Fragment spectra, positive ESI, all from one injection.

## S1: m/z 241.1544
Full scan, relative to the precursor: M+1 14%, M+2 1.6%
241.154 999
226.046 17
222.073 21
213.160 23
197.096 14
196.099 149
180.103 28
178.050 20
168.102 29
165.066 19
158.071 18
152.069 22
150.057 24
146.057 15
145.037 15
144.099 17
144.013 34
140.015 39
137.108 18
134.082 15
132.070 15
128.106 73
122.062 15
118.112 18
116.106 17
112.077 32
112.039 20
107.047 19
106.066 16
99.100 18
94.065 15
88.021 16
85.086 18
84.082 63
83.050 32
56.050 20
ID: Tentative composition C12H21N2O3+. This spectrum alone may not be enough to confirm it. Retention time: 1.3 min. Energy setting: 15.

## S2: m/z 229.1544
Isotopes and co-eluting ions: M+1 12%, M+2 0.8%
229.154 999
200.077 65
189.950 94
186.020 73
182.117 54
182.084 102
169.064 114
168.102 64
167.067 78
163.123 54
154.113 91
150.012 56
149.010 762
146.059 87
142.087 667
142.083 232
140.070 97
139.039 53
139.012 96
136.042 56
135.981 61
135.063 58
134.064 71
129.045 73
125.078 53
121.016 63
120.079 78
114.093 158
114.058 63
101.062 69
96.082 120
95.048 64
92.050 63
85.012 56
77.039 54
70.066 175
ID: Composition C11H21N2O3+; not identified further. This scan alone may not settle the call. Retention time: 1.3 min. Energy setting: 15.

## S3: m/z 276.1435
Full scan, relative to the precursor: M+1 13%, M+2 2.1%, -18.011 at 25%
276.147 160 C12H22NO6+ (precursor)
258.134 495 C12H20NO5+ loss of H2O
234.088 84
230.138 999 C11H20NO4+ loss of CH2O2
220.917 125
212.127 445 C11H18NO3+ loss of CH2O2 + H2O
201.047 494
197.958 84
184.899 91
183.107 114
182.065 102 C5H12NO6+ loss of C7H10
180.067 85 C9H10NO3+ loss of C3H12O3
176.131 125
175.123 248
170.117 93 C9H16NO2+ loss of C3H6O4
168.104 83
164.110 91
151.007 97
149.009 401 C4H5O6+ loss of C8H17N
148.101 237
116.107 128 C6H14NO+ loss of C6H8O5
113.080 114
112.075 206 C6H10NO+ loss of C6H12O5
112.040 211 C5H6NO2+ loss of C7H16O4
110.074 122
110.058 84
107.077 110
103.052 95
103.003 84 C3H3O4+ loss of C9H19NO2
98.096 182 C6H12N+ loss of C6H10O6
97.030 148
87.033 491
86.097 119 C5H12N+ loss of C7H10O6
84.082 135 C5H10N+ loss of C7H12O6
82.068 98
82.065 131 C5H8N+ loss of C7H14O6
ID: Tentative composition C12H22NO6+. Retention time: 1.3 min. Energy setting: 15.

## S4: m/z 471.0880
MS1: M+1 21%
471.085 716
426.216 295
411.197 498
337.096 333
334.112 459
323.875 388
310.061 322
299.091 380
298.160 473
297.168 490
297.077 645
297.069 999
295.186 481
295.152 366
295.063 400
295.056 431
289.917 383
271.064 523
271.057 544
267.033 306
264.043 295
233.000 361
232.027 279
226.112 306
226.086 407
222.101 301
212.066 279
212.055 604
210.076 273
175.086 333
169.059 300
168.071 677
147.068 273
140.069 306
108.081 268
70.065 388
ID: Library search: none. Formula: undetermined. Neutral losses: C6H8O6 to 295.056. By mass alone: 108.081 C7H10N+, 70.065 C4H8N+. Commonly read as 70.065 (proline immonium), though other structures fit. Retention time: 3.1 min. Energy setting: 15.

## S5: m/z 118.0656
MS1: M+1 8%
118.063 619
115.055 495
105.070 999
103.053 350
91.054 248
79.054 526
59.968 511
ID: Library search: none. Formula: undetermined. Neutral losses: HCN to 91.054. By mass alone: 91.054 C7H7+. Commonly read as 91.054 (benzyl or tropylium), though other structures fit. Retention time: 3.5 min. Energy setting: 15.

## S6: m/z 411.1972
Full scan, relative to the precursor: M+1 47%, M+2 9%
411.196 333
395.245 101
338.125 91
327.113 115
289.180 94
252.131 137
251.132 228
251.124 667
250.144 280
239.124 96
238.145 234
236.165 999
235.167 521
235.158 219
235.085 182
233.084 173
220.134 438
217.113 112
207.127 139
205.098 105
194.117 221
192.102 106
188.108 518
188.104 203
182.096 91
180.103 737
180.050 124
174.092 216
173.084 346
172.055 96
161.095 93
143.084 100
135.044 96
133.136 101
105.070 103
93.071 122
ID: Composition C19H32NaO8+; not identified further. This scan alone may not settle the call. Some main peaks are unassigned, so the spectrum may be mixed. Retention time: 3.6 min. Energy setting: 15.

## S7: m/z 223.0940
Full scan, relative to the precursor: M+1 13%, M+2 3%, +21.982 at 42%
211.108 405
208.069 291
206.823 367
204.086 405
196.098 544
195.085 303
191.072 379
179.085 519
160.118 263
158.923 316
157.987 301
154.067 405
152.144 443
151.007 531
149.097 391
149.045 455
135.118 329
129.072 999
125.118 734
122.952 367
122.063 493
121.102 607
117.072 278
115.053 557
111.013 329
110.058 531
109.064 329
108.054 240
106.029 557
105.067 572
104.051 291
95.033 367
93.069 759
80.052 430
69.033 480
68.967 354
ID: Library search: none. Formula: undetermined. Neutral losses: H3PO4 to 125.118. By mass alone: 121.102 C9H13+. Retention time: 4.8 min. Energy setting: 15.

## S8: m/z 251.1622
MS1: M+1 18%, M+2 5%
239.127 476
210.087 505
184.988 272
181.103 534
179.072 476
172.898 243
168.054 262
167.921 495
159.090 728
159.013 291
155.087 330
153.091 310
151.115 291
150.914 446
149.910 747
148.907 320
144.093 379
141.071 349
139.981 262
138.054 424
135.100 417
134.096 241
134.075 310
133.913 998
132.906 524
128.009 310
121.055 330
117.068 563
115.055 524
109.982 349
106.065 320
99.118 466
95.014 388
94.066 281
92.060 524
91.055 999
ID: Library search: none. Formula: undetermined. By mass alone: 99.118 C7H15+, 91.055 C7H7+. Commonly read as 91.055 (benzyl or tropylium), though other structures fit. Retention time: 5.3 min. Energy setting: 15.

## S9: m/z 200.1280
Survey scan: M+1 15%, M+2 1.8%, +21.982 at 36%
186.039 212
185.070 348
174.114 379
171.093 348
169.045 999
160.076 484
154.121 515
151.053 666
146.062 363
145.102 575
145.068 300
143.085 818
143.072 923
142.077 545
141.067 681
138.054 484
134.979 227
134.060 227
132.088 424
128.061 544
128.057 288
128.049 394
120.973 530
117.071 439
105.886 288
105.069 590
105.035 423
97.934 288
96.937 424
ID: Tentative composition C10H18NO3+. Some main peaks are unassigned, so the spectrum may be mixed. Retention time: 5.6 min. Energy setting: 15.

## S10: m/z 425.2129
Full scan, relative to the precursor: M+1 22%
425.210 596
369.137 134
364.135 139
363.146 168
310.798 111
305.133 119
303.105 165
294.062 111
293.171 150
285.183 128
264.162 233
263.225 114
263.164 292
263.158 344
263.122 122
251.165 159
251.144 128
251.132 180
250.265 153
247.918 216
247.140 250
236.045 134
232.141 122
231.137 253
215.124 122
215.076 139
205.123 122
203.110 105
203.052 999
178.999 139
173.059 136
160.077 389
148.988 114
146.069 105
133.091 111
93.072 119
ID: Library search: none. Formula: undetermined. Neutral losses: C5H8O4 to 293.171, C6H10O5 to 263.158. Retention time: 6.6 min. Energy setting: 15.

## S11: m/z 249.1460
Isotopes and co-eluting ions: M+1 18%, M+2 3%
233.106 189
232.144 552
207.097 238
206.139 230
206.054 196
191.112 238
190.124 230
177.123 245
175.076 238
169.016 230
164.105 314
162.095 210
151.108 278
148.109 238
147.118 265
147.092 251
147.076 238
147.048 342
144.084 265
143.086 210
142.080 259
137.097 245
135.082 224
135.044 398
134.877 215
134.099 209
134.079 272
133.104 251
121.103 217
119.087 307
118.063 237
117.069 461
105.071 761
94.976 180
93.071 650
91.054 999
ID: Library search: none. Formula: undetermined. Neutral losses: HNCO to 206.139. By mass alone: 93.071 C7H9+. Retention time: 7.2 min. Energy setting: 15.

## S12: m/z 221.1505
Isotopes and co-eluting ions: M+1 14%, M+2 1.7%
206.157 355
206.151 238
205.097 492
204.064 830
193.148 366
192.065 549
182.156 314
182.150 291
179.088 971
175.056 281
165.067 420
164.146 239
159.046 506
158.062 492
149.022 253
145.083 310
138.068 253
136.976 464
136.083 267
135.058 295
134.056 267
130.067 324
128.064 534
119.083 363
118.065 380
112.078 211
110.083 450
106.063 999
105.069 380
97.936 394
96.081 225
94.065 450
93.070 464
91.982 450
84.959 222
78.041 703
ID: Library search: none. Formula: undetermined. Retention time: 7.6 min. Energy setting: 15.

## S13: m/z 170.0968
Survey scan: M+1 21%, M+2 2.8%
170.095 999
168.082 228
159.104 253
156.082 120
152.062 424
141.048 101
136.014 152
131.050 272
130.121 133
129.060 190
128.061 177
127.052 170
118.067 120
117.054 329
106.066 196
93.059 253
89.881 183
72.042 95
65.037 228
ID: Tentative composition C12H12N+. Retention time: 9.5 min. Energy setting: 15.

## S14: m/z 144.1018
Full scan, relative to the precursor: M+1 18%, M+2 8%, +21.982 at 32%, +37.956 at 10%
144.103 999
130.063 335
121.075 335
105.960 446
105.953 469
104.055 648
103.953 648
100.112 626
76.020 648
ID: Composition C7H14NO2+; not identified further. This scan alone may not settle the call. Retention time: 9.7 min. Energy setting: 15.

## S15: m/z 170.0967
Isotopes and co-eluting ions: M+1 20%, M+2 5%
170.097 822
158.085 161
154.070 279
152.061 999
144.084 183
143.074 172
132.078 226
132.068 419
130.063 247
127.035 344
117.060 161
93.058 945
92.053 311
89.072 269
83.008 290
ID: Tentative composition C12H12N+. Retention time: 10.1 min. Energy setting: 15.

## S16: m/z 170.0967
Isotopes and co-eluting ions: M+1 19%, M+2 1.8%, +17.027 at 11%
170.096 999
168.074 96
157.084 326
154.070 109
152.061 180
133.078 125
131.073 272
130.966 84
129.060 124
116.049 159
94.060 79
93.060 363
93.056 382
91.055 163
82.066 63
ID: Tentative composition C12H12N+. Retention time: 10.2 min. Energy setting: 15.

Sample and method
Acquired on: Waters SYNAPT G2-S
